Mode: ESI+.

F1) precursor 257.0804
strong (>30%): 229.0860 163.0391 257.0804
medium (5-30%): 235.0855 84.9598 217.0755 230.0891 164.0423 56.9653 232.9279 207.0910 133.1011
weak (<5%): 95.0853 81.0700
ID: Precursor loses CO to 229.0860. Main product ions: 229.0860 C14H13O3+, 163.0391 C9H7O3+. Best ion formula, uncertain: C15H13O4+. Estimated probability 0.70. Observed at 2.5 min.

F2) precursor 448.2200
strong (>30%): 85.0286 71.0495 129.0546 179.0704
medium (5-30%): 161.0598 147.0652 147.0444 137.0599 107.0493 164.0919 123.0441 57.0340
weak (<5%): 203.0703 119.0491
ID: Assigned ions: 179.0704 C10H11O3+, 129.0546 C6H9O3+, 85.0286 C4H5O2+, 71.0495 C4H7O+. Tentatively CC1OC(OC2C(O)C(CO)OC(OCCc3ccccc3)C2O)C(O)C(O)C1O or a related isomer (C20H30O10, [M+NH4]+). Estimated probability 0.52. Observed at 2.6 min.
Ranked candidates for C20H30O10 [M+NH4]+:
- 2-Phenylethyl D-rutinoside, CC1OC(OCC2OC(OCCc3ccccc3)C(O)C(O)C2O)C(O)C(O)C1O (0.30)
- CC1OC(OC2C(O)C(CO)OC(OCCc3ccccc3)C2O)C(O)C(O)C1O (0.05)
- CC1OC(OC2C(OCCc3ccccc3)OC(CO)C(O)C2O)C(O)C(O)C1O (0.04)
- not listed (0.61)

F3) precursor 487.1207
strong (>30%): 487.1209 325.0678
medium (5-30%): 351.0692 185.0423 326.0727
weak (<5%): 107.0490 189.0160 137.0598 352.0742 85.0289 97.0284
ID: Precursor loses C6H10O5 to 325.0678. Main product ions: 325.0678 C16H14NaO6+, 185.0423 C6H10NaO5+, 107.0490 C7H7O+. Tentatively COc1cc(OC2OC(CO)C(O)C(O)C2O)c2c(c1)OC(c1ccc(O)cc1)C(O)C2=O or a related isomer (C22H24O11, [M+Na]+). Class: Flavonoids. Estimated probability 0.51. Observed at 2.6 min.

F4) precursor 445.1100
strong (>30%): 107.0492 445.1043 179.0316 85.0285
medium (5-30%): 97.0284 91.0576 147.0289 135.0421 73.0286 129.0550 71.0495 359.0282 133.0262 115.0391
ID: Fragments with one fitting formula: 115.0391 C5H7O3+, 85.0285 C4H5O2+, 73.0286 C3H5O2+. Formula: undetermined. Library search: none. Observed at 2.6 min.

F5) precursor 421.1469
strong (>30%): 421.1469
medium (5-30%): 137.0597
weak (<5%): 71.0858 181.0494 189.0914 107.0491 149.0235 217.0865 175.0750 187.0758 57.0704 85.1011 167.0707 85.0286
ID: Fragments with one fitting formula: 85.1011 C6H13+, 71.0858 C5H11+, 57.0704 C4H9+. Candidate ion formulas, none certain: C21H25O9+ (100% of fragment height). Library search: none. Observed at 2.6 min.

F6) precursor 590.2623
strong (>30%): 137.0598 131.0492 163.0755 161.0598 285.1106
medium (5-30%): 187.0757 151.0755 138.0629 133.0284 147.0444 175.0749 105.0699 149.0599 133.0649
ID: Fragment formulas: 163.0755 C10H11O2+, 161.0598 C10H9O2+, 137.0598 C8H9O2+, 131.0492 C9H7O+. Likely formula C30H36O11 ([M+NH4]+, ion C30H40NO11+). Estimated probability 0.77. Observed at 2.6 min.

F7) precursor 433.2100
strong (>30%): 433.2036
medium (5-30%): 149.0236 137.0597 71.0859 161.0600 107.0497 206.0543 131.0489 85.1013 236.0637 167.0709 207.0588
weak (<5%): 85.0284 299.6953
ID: Fragments with one fitting formula: 107.0497 C7H7O+, 85.1013 C6H13+, 71.0859 C5H11+. Formula: undetermined. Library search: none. Observed at 2.6 min.

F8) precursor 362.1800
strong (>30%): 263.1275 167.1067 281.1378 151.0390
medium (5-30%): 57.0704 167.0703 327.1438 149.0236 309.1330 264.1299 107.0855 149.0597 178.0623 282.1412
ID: Precursor loses H2O + NH3 to 327.1438. Fragments: 281.1378 C15H21O5+, 263.1275 C15H19O4+, 167.1067 C10H15O2+, 167.0703 C9H11O3+, 151.0390 C8H7O3+, 57.0704 C4H9+. Likely formula C16H24O8 ([M+NH4]+, ion C16H28NO8+). Estimated probability 0.80. Observed at 2.6 min.

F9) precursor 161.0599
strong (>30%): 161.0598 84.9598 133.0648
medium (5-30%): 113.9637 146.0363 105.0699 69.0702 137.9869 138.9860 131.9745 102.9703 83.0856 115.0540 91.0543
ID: Precursor loses CO to 133.0648, CH2O2 to 115.0540. Fragment formulas: 133.0648 C9H9O+, 115.0540 C9H7+, 105.0699 C8H9+. The ion is C10H9O2+. Observed at 2.6 min.

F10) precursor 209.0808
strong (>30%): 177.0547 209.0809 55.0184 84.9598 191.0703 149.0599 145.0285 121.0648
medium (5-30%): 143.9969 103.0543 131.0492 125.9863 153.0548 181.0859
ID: Precursor loses H2O to 191.0703, CO to 181.0859, CH4O to 177.0547, C2H4O2 to 149.0599. Fragments: 191.0703 C11H11O3+, 177.0547 C10H9O3+, 55.0184 C3H3O+. Likely Sinapaldehyde, COc1cc(C=CC=O)cc(OC)c1O or a close isomer (C11H12O4, [M+H]+). Estimated probability 0.83. Observed at 2.7 min.
Ranked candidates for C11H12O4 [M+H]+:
- Sinapaldehyde, COc1cc(C=CC=O)cc(OC)c1O (0.48)
- COc1cc(C2(C=O)CC2)cc(O)c1O (0.08)
- not listed (0.44)

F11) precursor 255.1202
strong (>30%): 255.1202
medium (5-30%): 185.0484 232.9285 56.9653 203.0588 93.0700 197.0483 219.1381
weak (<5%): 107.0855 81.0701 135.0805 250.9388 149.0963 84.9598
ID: The ion is C11H20NaO5+. This ion alone may not settle the call. Observed at 2.7 min.

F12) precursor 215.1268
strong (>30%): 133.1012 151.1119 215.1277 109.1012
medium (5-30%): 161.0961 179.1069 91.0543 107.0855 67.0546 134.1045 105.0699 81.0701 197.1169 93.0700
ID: Precursor loses H2O to 197.1169, 2 H2O to 179.1069, 3 H2O to 161.0961, CH2O2 + H2O to 151.1119. Peaks explained: 151.1119 C10H15O+, 133.1012 C10H13+. Tentatively the lipid FA 11:2;O2 (C11H18O4, [M+H]+). Estimated probability 0.64. Observed at 2.7 min.

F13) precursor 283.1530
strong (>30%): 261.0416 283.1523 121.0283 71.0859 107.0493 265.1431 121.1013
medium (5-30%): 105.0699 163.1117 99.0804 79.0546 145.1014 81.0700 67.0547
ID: Precursor loses H2O to 265.1431, C6H10O5 to 121.1013. Fragment formulas: 265.1431 C15H21O4+, 121.1013 C9H13+, 121.0283 C7H5O2+, 107.0493 C7H7O+, 105.0699 C8H9+, 71.0859 C5H11+. Likely formula C15H22O5 ([M+H]+, ion C15H23O5+). Estimated probability 0.86. Observed at 2.7 min.
Ranked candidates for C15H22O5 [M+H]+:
- artemisinin, CC1CCC2C(C)C(=O)OC3OC4(C)CCC1C32OO4 (0.15)
- not listed (0.85)

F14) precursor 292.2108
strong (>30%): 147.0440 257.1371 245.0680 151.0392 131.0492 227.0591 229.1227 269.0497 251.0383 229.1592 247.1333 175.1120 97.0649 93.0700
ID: Best ion formula, uncertain: C14H30NO5+. A better scan would help confirm this. Observed at 2.7 min.

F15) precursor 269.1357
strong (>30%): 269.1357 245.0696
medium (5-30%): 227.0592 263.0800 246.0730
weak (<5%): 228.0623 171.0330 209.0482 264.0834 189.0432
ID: Best ion formula, uncertain: C12H22NaO5+. A better scan would help confirm this. Observed at 2.7 min.

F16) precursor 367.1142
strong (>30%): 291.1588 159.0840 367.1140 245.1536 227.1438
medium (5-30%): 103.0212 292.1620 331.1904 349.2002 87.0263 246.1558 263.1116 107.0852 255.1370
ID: Fragments with one fitting formula: 107.0852 C8H11+. Formula: undetermined. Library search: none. Observed at 2.7 min.

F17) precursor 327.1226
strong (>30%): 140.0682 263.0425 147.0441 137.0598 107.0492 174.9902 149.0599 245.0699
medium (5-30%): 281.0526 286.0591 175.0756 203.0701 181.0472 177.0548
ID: Fragment formulas: 149.0599 C9H9O2+, 147.0441 C9H7O2+, 137.0598 C8H9O2+, 107.0492 C7H7O+. Likely formula C19H18O5 ([M+H]+, ion C19H19O5+). Observed at 2.7 min.

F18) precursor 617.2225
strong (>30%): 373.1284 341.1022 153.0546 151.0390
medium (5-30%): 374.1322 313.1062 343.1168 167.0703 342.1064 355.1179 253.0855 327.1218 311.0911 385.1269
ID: Assigned ions: 373.1284 C20H21O7+, 341.1022 C19H17O6+. Likely formula C31H36O13 ([M+H]+, ion C31H37O13+). Estimated probability 0.87. Observed at 2.7 min.

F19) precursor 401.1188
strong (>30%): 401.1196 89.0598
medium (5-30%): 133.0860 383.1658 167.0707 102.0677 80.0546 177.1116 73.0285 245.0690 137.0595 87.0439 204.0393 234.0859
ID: Fragments with one fitting formula: 89.0598 C4H9O2+, 87.0439 C4H7O2+, 73.0285 C3H5O2+. Commonly read as 89.0598 (polyethylene glycol unit), though other structures fit. Formula: undetermined. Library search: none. Observed at 2.7 min.

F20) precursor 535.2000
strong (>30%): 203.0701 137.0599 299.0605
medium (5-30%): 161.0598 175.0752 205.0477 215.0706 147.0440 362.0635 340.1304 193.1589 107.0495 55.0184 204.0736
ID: Fragment formulas: 203.0701 C12H11O3+, 161.0598 C10H9O2+, 137.0599 C8H9O2+. Best ion formula, uncertain: C30H31O9+. Estimated probability 0.81. Observed at 2.8 min.
Ranked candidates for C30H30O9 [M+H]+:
- COc1cc(C2Oc3c(OC)cc(C4Oc5c(OC)cc(C=CC=O)cc5C4CO)cc3C2CO)ccc1O (0.20)
- not listed (0.80)

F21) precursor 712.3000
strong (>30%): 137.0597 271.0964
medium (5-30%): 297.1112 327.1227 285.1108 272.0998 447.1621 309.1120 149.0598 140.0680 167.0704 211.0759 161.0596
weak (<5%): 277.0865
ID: Peaks explained: 447.1621 C23H27O9+, 327.1227 C19H19O5+, 297.1112 C18H17O4+, 285.1108 C17H17O4+, 271.0964 C16H15O4+, 137.0597 C8H9O2+. Likely formula C37H42O13 ([M+NH4]+, ion C37H46NO13+). Estimated probability 0.80. Observed at 2.8 min.

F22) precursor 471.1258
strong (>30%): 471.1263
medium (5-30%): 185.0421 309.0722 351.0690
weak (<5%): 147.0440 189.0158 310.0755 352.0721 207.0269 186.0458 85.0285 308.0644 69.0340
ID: Precursor loses C6H10O5 to 309.0722. Main product ions: 309.0722 C16H14NaO5+, 207.0269 C8H8NaO5+, 189.0158 C8H6NaO4+, 185.0421 C6H10NaO5+, 147.0440 C9H7O2+, 85.0285 C4H5O2+. Tentatively Sakuranin, COc1cc2c(c(OC3OC(CO)C(O)C(O)C3O)c1)C(=O)CC(c1ccc(O)cc1)O2 or a related isomer (C22H24O10, [M+Na]+). Class: Flavonoids. Estimated probability 0.55. Observed at 2.8 min.
Ranked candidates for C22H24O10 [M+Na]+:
- Sakuranin, COc1cc2c(c(OC3OC(CO)C(O)C(O)C3O)c1)C(=O)CC(c1ccc(O)cc1)O2 (0.55)
- COc1cc(OC2OC(CO)C(O)C(O)C2O)cc(O)c1C(=O)C=Cc1ccc(O)cc1 (0.04)
- Puddumin A, COc1cc(OC2OC(CO)C(O)C(O)C2O)cc2c1C(=O)CC(c1ccc(O)cc1)O2 (0.04)
- COc1cc(O)c(C(=O)C=Cc2ccc(O)cc2)c(OC2OC(CO)C(O)C(O)C2O)c1 (0.04)
- not listed (0.33)

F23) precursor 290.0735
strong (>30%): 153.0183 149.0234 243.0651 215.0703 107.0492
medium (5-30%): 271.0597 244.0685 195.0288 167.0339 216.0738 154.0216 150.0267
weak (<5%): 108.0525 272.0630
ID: Likely calcium adduct ion: CaC10H20NO4S+. Estimated probability 0.51. Observed at 2.8 min.

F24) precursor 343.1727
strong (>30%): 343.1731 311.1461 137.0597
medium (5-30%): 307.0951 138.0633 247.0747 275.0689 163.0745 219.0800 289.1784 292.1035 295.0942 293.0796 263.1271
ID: Precursor loses CH4O to 311.1461. Formula: undetermined. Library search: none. Observed at 2.8 min.

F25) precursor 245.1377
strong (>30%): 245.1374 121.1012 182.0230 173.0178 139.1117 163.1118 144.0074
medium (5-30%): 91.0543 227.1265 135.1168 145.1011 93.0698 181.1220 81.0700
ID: Precursor loses H2O to 227.1265, CH2O2 + H2O to 181.1220. Peaks explained: 163.1118 C11H15O+, 139.1117 C9H15O+, 121.1012 C9H13+, 91.0543 C7H7+. Likely formula C12H20O5 ([M+H]+, ion C12H21O5+). Estimated probability 0.89. Observed at 2.9 min.
Ranked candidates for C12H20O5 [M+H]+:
- Pandangolide 1a, CC1CCCCCC(O)C(=O)C(O)CC(=O)O1 (0.07)
- 6-[5-(carboxymethyl)oxolan-2-yl]hexanoic acid, O=C(O)CCCCCC1CCC(CC(=O)O)O1 (0.05)
- O=C(O)CCCCCCCC1OC(=O)CC1O (0.03)
- not listed (0.85)

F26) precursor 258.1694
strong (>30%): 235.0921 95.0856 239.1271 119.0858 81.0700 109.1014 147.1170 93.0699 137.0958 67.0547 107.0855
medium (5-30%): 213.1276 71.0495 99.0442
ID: Fragments: 119.0858 C9H11+, 95.0856 C7H11+. Likely formula C13H20O4 ([M+NH4]+, ion C13H24NO4+). Estimated probability 0.83. Observed at 2.9 min.

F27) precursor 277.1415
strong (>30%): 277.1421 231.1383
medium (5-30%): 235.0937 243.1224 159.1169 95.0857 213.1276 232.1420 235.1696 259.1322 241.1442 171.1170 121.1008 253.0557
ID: Precursor loses H2O to 259.1322, C3H6 to 235.0937. Best ion formula, uncertain: C16H21O4+. A better scan would help confirm this. Estimated probability 0.76. Observed at 2.9 min.
Ranked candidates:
- CC(=CCC1=C(C)C(=O)C(C)=C(C)C1=O)CCC(=O)O as [M+H]+ (0.07)
- Cc1c(C)c(O)c(C=CC2(C)CCC(=O)O2)c(C)c1O as [M+H]+ (0.03)
- Tocopheronic acid, CC1=C(C)C(=O)C(CCC(C)(O)CCC(=O)O)=C(C)C1=O as [M+H-H2O]+ (0.03)
- not listed (0.87)

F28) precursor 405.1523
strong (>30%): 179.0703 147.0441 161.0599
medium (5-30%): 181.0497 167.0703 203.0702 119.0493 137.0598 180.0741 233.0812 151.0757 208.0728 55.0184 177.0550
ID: Peaks explained: 179.0703 C10H11O3+, 161.0599 C10H9O2+, 147.0441 C9H7O2+. Likely formula C21H24O8 ([M+H]+, ion C21H25O8+). Estimated probability 0.75. Observed at 2.9 min.
Ranked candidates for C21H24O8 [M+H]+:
- COc1cc(C=CCO)ccc1OC(CO)C(=O)c1cc(OC)c(O)c(OC)c1 (in silico) (0.10)
- Nitidanin, COc1cc(C2Oc3cc(C=CCO)cc(OC)c3OC2CO)cc(OC)c1O (0.07)
- COc1cc(O)cc(C2OCC3(O)C(c4cc(OC)c(O)c(OC)c4)OCC23)c1 (0.05)
- not listed (0.78)

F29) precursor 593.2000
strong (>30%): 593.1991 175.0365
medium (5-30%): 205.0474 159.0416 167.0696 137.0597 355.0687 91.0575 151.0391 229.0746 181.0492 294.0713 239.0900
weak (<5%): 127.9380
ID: Likely formula C30H34O11 ([M+Na]+, ion C30H34NaO11+). A better scan would help confirm this. Estimated probability 0.75. Observed at 2.9 min.

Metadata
Acquired on: Q Exactive
Preparation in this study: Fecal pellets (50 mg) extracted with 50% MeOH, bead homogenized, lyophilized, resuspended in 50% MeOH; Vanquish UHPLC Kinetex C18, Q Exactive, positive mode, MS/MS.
Run type: medium control
Material: bedding
Title: ONR RatStudy
Tags: Sleep Deprivation
MassIVE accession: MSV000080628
